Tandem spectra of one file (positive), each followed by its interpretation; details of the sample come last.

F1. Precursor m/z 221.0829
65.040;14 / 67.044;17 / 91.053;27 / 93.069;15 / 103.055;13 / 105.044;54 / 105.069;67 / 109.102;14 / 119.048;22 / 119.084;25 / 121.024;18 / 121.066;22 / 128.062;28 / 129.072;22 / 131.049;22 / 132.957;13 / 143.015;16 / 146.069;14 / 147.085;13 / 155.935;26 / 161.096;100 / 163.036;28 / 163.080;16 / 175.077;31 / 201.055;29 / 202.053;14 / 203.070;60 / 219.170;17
Composition C12H13O4+; not identified further. Eluted at 520 s.

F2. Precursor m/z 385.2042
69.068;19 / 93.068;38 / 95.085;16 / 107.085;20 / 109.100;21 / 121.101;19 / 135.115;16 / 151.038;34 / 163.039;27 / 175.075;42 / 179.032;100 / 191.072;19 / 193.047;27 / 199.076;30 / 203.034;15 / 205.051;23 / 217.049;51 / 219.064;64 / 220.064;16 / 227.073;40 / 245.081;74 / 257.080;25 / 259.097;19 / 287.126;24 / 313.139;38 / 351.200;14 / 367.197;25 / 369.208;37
Likely formula C23H28O5 ([M+H]+, ion C23H29O5+). Estimated probability 0.71. Eluted at 529 s.
Peak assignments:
  m/z 287.126 C17H19O4+ (loss of C6H10O)
  m/z 259.097 C15H15O4+ (loss of C8H14O)
  m/z 257.080 C15H13O4+ (loss of C8H16O)
  m/z 245.081 C14H13O4+ (loss of C9H16O)
  m/z 219.064 C12H11O4+ (loss of C11H18O)
  m/z 217.049 C12H9O4+ (loss of C11H20O)
  m/z 203.034 C11H7O4+ (loss of C12H22O)
  m/z 199.076 C13H11O2+ (loss of C10H18O3)
  m/z 179.032 C9H7O4+
  m/z 175.075 C11H11O2+
  m/z 163.039 C9H7O3+
  m/z 151.038 C8H7O3+
  m/z 121.101 C9H13+
  m/z 107.085 C8H11+
  m/z 95.085 C7H11+
Possible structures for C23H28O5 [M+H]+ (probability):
  0.14 Phomoarcherin B, CC12CCC3C(C)(C)C(=O)CCC3(C)C1Cc1c(O)cc3c(c1O2)COC3=O
  0.86 something else

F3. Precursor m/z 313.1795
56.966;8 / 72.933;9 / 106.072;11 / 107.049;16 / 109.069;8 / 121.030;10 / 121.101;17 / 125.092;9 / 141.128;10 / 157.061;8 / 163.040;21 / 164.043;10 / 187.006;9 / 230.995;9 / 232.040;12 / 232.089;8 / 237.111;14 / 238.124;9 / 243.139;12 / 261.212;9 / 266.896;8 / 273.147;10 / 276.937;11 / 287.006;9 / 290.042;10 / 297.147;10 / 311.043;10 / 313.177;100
Composition C18H26NaO3+; not identified further. Another ion of the same compound would help confirm this. Eluted at 502 s.

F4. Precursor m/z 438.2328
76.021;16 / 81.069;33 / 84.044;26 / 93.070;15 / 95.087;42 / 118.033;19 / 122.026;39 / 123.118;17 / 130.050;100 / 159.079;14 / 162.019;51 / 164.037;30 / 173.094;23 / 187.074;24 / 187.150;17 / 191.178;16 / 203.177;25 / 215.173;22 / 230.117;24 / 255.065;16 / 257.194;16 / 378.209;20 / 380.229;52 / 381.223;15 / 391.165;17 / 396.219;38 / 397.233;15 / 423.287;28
Losses from the precursor: C2H2O to 396.219. By mass alone: 130.050 C5H8NO3+, 93.070 C7H9+, 84.044 C4H6NO+, 81.069 C6H9+. Often a marker: 84.044 (glutamate or glutamine fragment); isomers are possible. Eluted at 542 s.

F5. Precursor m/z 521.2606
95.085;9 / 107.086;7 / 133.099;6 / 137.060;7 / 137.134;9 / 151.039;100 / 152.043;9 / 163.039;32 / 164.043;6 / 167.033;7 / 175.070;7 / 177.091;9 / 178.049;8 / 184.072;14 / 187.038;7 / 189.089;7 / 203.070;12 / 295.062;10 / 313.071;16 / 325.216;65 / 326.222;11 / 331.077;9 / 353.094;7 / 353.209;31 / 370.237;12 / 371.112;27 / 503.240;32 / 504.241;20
By mass alone: 107.086 C8H11+, 95.085 C7H11+. Eluted at 526 s.

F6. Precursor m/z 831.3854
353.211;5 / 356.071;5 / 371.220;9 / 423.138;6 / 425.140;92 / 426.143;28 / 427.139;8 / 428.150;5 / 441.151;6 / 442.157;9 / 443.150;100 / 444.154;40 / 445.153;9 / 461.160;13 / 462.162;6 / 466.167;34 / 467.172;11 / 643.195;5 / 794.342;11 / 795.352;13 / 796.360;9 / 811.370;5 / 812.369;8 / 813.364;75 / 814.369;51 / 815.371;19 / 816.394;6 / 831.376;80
Best ion formula, uncertain: C41H60NaO16+. Estimated probability 0.60. Eluted at 515 s.
Peak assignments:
  m/z 831.376 C41H60NaO16+ (precursor)
  m/z 814.369 C41H59NaO15+•
  m/z 813.364 C41H58NaO15+ (loss of H2O)
  m/z 643.195 C30H36NaO14+ (loss of C11H24O2)
  m/z 461.160 C18H30NaO12+
  m/z 353.211 C23H29O3+

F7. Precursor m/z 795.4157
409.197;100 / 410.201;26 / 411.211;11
Best ion formula, uncertain: C32H70NaO16P2+. Class: Organic phosphoric acids and derivatives. Estimated probability 0.89. Eluted at 527 s.
Possible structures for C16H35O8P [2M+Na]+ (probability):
  0.30 bis[2-(2-butoxyethoxy)ethyl] hydrogen phosphate, CCCCOCCOCCOP(=O)(O)OCCOCCOCCCC
  0.70 something else

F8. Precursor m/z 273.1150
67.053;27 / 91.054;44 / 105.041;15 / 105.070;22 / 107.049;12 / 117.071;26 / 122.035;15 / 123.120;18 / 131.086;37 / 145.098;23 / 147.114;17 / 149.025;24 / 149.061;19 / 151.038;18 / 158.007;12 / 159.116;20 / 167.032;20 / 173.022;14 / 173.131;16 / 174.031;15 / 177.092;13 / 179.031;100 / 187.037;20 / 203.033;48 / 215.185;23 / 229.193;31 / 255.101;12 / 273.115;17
Best ion formula, uncertain: C16H17O4+. Some main peaks are unassigned, so the spectrum may be mixed. Eluted at 524 s.

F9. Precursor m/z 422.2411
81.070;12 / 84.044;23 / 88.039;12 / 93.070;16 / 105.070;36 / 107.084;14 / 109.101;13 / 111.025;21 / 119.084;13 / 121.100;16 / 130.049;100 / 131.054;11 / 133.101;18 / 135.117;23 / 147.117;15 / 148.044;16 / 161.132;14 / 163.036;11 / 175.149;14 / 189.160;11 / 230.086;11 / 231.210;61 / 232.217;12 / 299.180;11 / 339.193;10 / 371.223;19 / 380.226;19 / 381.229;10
Candidate ion formulas, none certain: C23H36NO4S+ (91% of fragment height). Losses from the precursor: C2H2O to 380.226. By mass alone: 161.132 C12H17+, 147.117 C11H15+, 135.117 C10H15+, 133.101 C10H13+, 130.049 C5H8NO3+, 109.101 C8H13+, 105.070 C8H9+, 93.070 C7H9+, 88.039 C3H6NO2+, 84.044 C4H6NO+, 81.070 C6H9+. Often a marker: 84.044 (glutamate or glutamine fragment); isomers are possible. Eluted at 534 s.

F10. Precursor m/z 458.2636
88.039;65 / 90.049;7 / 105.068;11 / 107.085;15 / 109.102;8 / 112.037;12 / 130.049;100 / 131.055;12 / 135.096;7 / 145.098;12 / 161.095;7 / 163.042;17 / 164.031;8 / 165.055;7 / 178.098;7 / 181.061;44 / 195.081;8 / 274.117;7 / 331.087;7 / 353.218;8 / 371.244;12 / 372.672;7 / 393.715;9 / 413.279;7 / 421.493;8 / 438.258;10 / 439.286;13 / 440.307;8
By mass alone: 130.049 C5H8NO3+, 107.085 C8H11+, 88.039 C3H6NO2+. Eluted at 512 s.

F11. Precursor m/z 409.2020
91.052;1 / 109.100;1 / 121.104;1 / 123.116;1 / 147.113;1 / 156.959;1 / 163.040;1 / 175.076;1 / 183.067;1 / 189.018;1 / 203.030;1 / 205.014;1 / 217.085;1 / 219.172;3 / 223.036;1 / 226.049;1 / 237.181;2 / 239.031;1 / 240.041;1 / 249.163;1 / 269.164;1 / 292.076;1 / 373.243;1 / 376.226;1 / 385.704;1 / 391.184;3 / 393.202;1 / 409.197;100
Best ion formula, uncertain: C23H30NaO5+. Eluted at 523 s.

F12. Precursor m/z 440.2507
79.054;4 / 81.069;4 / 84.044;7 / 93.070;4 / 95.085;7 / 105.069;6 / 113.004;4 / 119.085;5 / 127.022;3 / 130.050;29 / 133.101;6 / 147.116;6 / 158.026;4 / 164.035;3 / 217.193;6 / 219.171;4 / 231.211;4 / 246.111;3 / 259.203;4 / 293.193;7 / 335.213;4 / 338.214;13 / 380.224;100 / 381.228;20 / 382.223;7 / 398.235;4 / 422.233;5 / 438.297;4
Best ion formula, uncertain: C23H38NO5S+. Estimated probability 0.73. Eluted at 523 s.
Peak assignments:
  m/z 422.233 C23H36NO4S+ (loss of H2O)
  m/z 398.235 C21H36NO4S+ (loss of C2H2O)
  m/z 380.224 C21H34NO3S+ (loss of C2H4O2)
  m/z 338.214 C19H32NO2S+ (loss of C4H6O3)
  m/z 293.193 C18H29OS+ (loss of C5H9NO4)
  m/z 259.203 C18H27O+ (loss of C5H11NO4S)
  m/z 147.116 C11H15+
  m/z 133.101 C10H13+
  m/z 130.050 C5H8NO3+
  m/z 119.085 C9H11+
  m/z 105.069 C8H9+
  m/z 95.085 C7H11+
  m/z 84.044 C4H6NO+
  m/z 81.069 C6H9+
  m/z 79.054 C6H7+

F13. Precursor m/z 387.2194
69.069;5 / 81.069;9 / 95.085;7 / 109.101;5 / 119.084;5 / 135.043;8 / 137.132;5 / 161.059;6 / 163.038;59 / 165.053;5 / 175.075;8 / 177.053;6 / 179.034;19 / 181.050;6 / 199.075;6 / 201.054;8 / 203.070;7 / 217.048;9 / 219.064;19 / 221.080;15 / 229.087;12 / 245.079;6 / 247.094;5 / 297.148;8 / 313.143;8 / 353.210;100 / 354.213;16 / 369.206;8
Likely formula C23H30O5 ([M+H]+, ion C23H31O5+). Estimated probability 0.77. Eluted at 526 s.
Peak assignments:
  m/z 369.206 C23H29O4+ (loss of H2O)
  m/z 313.143 C19H21O4+ (loss of C4H10O)
  m/z 297.148 C19H21O3+ (loss of C4H10O2)
  m/z 245.079 C14H13O4+ (loss of C9H18O)
  m/z 229.087 C14H13O3+ (loss of C9H18O2)
  m/z 221.080 C12H13O4+ (loss of C11H18O)
  m/z 219.064 C12H11O4+ (loss of C11H20O)
  m/z 217.048 C12H9O4+ (loss of C11H22O)
  m/z 203.070 C12H11O3+ (loss of C11H20O2)
  m/z 201.054 C12H9O3+ (loss of C11H22O2)
  m/z 199.075 C13H11O2+ (loss of C10H20O3)
  m/z 181.050 C9H9O4+
  m/z 179.034 C9H7O4+
  m/z 177.053 C10H9O3+
  m/z 175.075 C11H11O2+
  m/z 165.053 C9H9O3+
  m/z 163.038 C9H7O3+
  m/z 161.059 C10H9O2+
  m/z 137.132 C10H17+
  m/z 135.043 C8H7O2+
  m/z 109.101 C8H13+
  m/z 95.085 C7H11+
  m/z 81.069 C6H9+
  m/z 69.069 C5H9+

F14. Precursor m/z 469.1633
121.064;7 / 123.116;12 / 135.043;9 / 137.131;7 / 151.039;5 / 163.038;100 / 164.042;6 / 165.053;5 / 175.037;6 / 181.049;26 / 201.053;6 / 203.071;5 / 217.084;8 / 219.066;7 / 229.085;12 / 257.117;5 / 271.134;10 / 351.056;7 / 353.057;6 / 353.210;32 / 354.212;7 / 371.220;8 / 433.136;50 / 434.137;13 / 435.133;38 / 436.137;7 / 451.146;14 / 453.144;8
Losses from the precursor: H2O to 451.146, 2 H2O to 433.136. By mass alone: 123.116 C9H15+. Eluted at 541 s.

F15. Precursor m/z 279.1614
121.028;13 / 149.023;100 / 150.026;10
[M+H]+ of C16H22O4; a weak lead is Dibutyl phthalate, CCCCOC(=O)c1ccccc1C(=O)OCCCC or something close to it. Class: Benzene and substituted derivatives. Estimated probability 0.52. Eluted at 538 s.
Peak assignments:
  m/z 149.023 C8H5O3+ (loss of C8H18O)
  m/z 121.028 C7H5O2+ (loss of C9H18O2)
Possible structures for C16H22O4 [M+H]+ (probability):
  0.52 Dibutyl phthalate, CCCCOC(=O)c1ccccc1C(=O)OCCCC
  0.15 Diisobutyl phthalate, CC(C)COC(=O)c1ccccc1C(=O)OCC(C)C
  0.03 MEHP, CCCCC(CC)COC(=O)c1ccccc1C(=O)O
  0.30 something else

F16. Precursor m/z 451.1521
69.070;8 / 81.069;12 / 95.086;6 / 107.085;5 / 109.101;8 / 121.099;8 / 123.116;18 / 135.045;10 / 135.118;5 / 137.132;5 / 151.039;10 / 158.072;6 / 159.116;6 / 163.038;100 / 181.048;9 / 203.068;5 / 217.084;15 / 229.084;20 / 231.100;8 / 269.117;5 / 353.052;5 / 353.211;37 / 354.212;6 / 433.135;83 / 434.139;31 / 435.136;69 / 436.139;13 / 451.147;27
Losses from the precursor: H2O to 433.135. By mass alone: 159.116 C12H15+, 123.116 C9H15+, 109.101 C8H13+, 95.086 C7H11+, 69.070 C5H9+. Eluted at 541 s.

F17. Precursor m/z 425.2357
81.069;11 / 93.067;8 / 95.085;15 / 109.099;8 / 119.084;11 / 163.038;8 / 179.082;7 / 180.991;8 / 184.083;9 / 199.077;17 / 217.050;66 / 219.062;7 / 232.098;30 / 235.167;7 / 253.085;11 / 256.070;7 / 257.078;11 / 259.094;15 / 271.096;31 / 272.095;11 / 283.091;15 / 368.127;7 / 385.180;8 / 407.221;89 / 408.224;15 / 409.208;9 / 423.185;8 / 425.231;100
Best ion formula, uncertain: C26H33O5+. Estimated probability 0.84. Eluted at 512 s.
Peak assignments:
  m/z 425.231 C26H33O5+ (precursor)
  m/z 407.221 C26H31O4+ (loss of H2O)
  m/z 271.096 C16H15O4+ (loss of C10H18O)
  m/z 253.085 C16H13O3+ (loss of C10H20O2)
  m/z 235.167 C15H23O2+ (loss of C11H10O3)
  m/z 217.050 C12H9O4+
  m/z 163.038 C9H7O3+
  m/z 119.084 C9H11+
  m/z 95.085 C7H11+
  m/z 81.069 C6H9+

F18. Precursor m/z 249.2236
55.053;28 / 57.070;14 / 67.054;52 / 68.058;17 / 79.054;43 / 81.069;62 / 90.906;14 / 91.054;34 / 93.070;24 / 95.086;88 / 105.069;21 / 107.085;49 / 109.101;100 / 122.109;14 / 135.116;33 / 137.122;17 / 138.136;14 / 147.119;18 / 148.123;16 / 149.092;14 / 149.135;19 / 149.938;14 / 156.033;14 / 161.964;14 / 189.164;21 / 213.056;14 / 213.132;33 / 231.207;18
Likely formula C17H28O ([M+H]+, ion C17H29O+). Estimated probability 0.84. Eluted at 506 s.
Peak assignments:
  m/z 189.164 C14H21+ (loss of C3H8O)
  m/z 135.116 C10H15+ (loss of C7H14O)
  m/z 109.101 C8H13+ (loss of C9H16O)
  m/z 107.085 C8H11+ (loss of C9H18O)
  m/z 105.069 C8H9+ (loss of C9H20O)
  m/z 95.086 C7H11+ (loss of C10H18O)
  m/z 93.070 C7H9+ (loss of C10H20O)
  m/z 91.054 C7H7+ (loss of C10H22O)
  m/z 81.069 C6H9+ (loss of C11H20O)
  m/z 79.054 C6H7+ (loss of C11H22O)
  m/z 67.054 C5H7+ (loss of C12H22O)
  m/z 57.070 C4H9+ (loss of C13H20O)
  m/z 55.053 C4H7+ (loss of C13H22O)

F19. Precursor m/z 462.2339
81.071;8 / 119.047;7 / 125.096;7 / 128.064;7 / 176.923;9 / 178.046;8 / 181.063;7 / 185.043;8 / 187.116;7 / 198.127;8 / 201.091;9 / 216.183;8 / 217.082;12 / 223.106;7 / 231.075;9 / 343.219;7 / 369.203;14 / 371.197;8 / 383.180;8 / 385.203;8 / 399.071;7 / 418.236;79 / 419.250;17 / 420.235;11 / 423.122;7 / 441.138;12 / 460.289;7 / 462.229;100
Best ion formula, uncertain: C23H37NNaO5S+. Another ion of the same compound would help confirm this. Estimated probability 0.70. Eluted at 527 s.
Peak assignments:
  m/z 462.229 C23H37NNaO5S+ (precursor)
  m/z 418.236 C22H37NNaO3S+ (loss of CO2)
  m/z 369.203 C21H30NaO4+ (loss of C2H7NOS)
  m/z 217.082 C11H14NaO3+
  m/z 181.063 C11H10NaO+
  m/z 125.096 C8H13O+
  m/z 119.047 C6H8NaO+
  m/z 81.071 C6H9+

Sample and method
Organism or sample type: Stachybotrys
MS platform: Xevo G2 Q-Tof
Study design: Saprobic Stachybotrys fungi isolated from semi-arid regions of Brazil were cultured with different additives, likely to induce spirolactam/spirolactone metabolites. Each treatment has a matching blank (medium) sample.
Data set: Stachybotrys at
MassIVE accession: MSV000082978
